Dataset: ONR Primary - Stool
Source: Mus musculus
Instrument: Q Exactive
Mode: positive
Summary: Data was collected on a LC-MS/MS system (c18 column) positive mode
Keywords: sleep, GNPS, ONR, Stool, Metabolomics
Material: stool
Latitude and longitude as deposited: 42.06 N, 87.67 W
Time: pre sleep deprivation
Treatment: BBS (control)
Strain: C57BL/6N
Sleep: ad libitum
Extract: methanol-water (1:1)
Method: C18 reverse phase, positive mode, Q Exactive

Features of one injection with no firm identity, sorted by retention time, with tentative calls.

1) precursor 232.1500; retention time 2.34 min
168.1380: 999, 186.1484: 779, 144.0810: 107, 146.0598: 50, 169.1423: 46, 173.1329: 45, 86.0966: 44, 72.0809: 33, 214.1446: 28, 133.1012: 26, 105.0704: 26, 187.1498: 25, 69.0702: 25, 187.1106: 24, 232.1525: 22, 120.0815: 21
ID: No annotation.

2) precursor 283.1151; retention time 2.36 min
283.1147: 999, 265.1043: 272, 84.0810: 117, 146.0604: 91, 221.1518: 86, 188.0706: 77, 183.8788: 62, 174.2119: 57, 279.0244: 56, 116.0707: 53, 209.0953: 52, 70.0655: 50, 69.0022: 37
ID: Mass differences fit H2O to 265.1043. Small ions: 116.0707 C5H10NO2+, 84.0810 C5H10N+, 70.0655 C4H8N+. Commonly read as 84.0810 (lysine or pipecolate immonium), 70.0655 (proline immonium), though other structures fit.

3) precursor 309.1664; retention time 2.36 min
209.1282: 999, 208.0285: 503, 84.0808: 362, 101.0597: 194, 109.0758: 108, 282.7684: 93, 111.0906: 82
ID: Small ions: 109.0758 C6H9N2+, 101.0597 C5H9O2+, 84.0808 C5H10N+. Commonly read as 84.0808 (lysine or pipecolate immonium), though other structures fit.

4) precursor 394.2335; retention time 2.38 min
86.0965: 999 = C5H12N+, 185.1645: 795 = C10H21N2O+, 72.0809: 476 = C4H10N+, 213.1598: 139 = C11H21N2O2+, 234.1119: 112 = C13H16NO3+, 136.0753: 90 = C8H10NO+, 116.0700: 89 = C5H10NO2+, 84.0805: 88 = C5H10N+, 127.0610: 74, 262.0800: 70, 207.8294: 69
ID: Tentatively Leu-Val-Tyr, CC(C)CC(N)C(=O)NC(C(=O)NC(Cc1ccc(O)cc1)C(=O)O)C(C)C or a related isomer (C20H31N3O5, [M+H]+). Class: Polypeptides. Estimated probability 0.52.
Candidates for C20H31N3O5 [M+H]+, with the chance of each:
  Leu-Val-Tyr, CC(C)CC(N)C(=O)NC(C(=O)NC(Cc1ccc(O)cc1)C(=O)O)C(C)C 0.41
  Ile-Val-Tyr, CCC(C)C(N)C(=O)NC(C(=O)NC(Cc1ccc(O)cc1)C(=O)O)C(C)C 0.12
  not listed 0.47

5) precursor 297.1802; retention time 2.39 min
297.1806: 999 = C15H25N2O4+ precursor, 123.0438: 370 = C7H7O2+, 124.0394: 81 = C6H6NO2+, 70.0654: 57 = C4H8N+, 84.0810: 56 = C5H10N+, 60.8881: 40, 192.8903: 38, 253.9494: 37, 136.0987: 36, 223.1026: 35, 201.0813: 34, 57.0637: 27
ID: C15H25N2O4+; most likely C15H24N2O4 as [M+H]+. No structure assigned. Estimated probability 0.79.

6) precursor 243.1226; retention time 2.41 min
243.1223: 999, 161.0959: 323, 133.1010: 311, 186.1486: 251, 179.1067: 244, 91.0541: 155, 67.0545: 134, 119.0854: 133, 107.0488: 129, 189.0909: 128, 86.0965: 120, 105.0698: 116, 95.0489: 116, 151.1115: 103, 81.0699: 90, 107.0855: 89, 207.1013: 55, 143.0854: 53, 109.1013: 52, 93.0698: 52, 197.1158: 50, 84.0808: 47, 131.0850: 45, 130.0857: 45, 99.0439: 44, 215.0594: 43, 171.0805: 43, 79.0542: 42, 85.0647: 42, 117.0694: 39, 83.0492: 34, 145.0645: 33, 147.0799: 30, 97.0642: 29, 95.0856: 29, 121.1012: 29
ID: Mass differences fit 2 H2O to 207.1013, 3 H2O to 189.0909, CH2O2 + H2O to 179.1067, C6H10O5 to 81.0699. Small ions: 151.1115 C10H15O+, 133.1010 C10H13+, 121.1012 C9H13+, 119.0854 C9H11+, 109.1013 C8H13+, 107.0855 C8H11+, 107.0488 C7H7O+, 105.0698 C8H9+, 99.0439 C5H7O2+, 95.0856 C7H11+, 95.0489 C6H7O+, 93.0698 C7H9+, 91.0541 C7H7+, 86.0965 C5H12N+, 85.0647 C5H9O+, 84.0808 C5H10N+, 83.0492 C5H7O+, 81.0699 C6H9+, 79.0542 C6H7+, 67.0545 C5H7+. Commonly read as 91.0541 (benzyl or tropylium), 86.0965 (leucine or isoleucine immonium), though other structures fit.

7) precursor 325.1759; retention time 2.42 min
325.1752: 999 = C16H25N2O5+ precursor, 225.1232: 114 = C11H17N2O3+, 207.1126: 101 = C11H15N2O2+, 307.1644: 60 = C16H23N2O4+ (loss of H2O), 101.0597: 38 = C5H9O2+, 55.0547: 30 = C4H7+, 130.0860: 22 = C6H12NO2+, 126.0549: 18 = C6H8NO2+, 112.0756: 17 = C6H10NO+, 83.0490: 13 = C5H7O+, 84.0807: 13 = C5H10N+, 125.0708: 12 = C6H9N2O+, 140.0705: 11 = C7H10NO2+
ID: Best ion formula, uncertain: C16H25N2O5+. Estimated probability 0.80.

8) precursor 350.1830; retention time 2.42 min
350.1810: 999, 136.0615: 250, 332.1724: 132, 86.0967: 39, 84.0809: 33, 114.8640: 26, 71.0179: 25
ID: Mass differences fit H2O to 332.1724. Small ions: 136.0615 C5H6N5+, 86.0967 C5H12N+, 84.0809 C5H10N+. Commonly read as 136.0615 (protonated adenine), 86.0967 (leucine or isoleucine immonium), though other structures fit. Candidate ion formulas, none certain: C16H24N5O4+, score 0.31.
